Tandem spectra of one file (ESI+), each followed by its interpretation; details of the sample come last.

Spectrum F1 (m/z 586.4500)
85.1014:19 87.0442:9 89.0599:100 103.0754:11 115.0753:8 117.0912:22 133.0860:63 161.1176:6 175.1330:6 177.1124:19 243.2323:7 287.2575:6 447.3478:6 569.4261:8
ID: Tentatively CCCCCCCCCCCOCCOCCOCCOCCOCCOCCOCCOCCOCCO or a related isomer (C29H60O10, [M+NH4]+). Likely class: Organooxygen compounds. Eluted at 10.6 min.
Chance of each structure for C29H60O10 [M+NH4]+: CCCCCCCCCCCOCCOCCOCCOCCOCCOCCOCCOCCOCCO (69%); none of these (31%)
Annotated peaks: 85.1014 C6H13+; 87.0442 C4H7O2+; 89.0599 C4H9O2+; 103.0754 C5H11O2+; 115.0753 C6H11O2+; 117.0912 C6H13O2+; 133.0860 C6H13O3+; 161.1176 C8H17O3+; 175.1330 C9H19O3+; 177.1124 C8H17O4+; 243.2323 C15H31O2+; 287.2575 C17H35O3+; 569.4261 C29H61O10+ loss of NH3

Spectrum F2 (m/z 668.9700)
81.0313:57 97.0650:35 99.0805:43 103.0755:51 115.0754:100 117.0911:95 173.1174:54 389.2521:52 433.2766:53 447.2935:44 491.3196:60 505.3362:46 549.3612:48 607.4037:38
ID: By mass alone: 173.1174 C9H17O3+, 117.0911 C6H13O2+, 115.0754 C6H11O2+, 103.0755 C5H11O2+, 99.0805 C6H11O+, 97.0650 C6H9O+. No formula scored well. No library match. Eluted at 10.8 min.

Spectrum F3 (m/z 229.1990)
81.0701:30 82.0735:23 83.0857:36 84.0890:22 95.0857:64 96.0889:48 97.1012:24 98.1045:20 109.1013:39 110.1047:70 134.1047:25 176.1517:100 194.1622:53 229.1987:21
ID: The ion is C13H26NO2+. What was isolated is the M+1 isotope of that ion. Eluted at 11.3 min.

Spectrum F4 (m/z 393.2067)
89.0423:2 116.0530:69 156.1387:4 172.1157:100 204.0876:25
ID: C18H37N2OS3+; most likely C18H36N2OS3 as [M+H]+. No structure assigned. Eluted at 11.4 min.
Chance of each structure for C18H36N2OS3 [M+H]+: CCCCN(CCCC)C(=O)SSC(=S)N(CCCC)CCCC (in silico) (10%); CCCCN(CCCC)C(=S)S(=O)C(=S)N(CCCC)CCCC (in silico) (5%); none of these (85%)
Annotated peaks: 116.0530 C5H10NS+; 156.1387 C9H18NO+; 172.1157 C9H18NS+; 204.0876 C9H18NS2+ loss of C9H19NOS

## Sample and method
Organism or sample type: Pseudo-nitzschia subpacifica
Mass spectrometer: Q-Exactive
Study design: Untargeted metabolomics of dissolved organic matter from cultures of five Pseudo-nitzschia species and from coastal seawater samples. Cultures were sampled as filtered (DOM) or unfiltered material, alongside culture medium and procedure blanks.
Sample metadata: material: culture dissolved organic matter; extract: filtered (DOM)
Data set: Pseudonitzschia Metabolomes
Accession: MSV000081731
